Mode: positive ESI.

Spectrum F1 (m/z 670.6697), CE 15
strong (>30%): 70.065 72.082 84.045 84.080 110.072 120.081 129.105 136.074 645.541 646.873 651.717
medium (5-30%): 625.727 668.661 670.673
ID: Formula candidates: C42H88NO4+ 0.46. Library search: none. The spectrum may be mixed. RT 363 s.

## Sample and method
MS platform: Waters SYNAPT G2-S
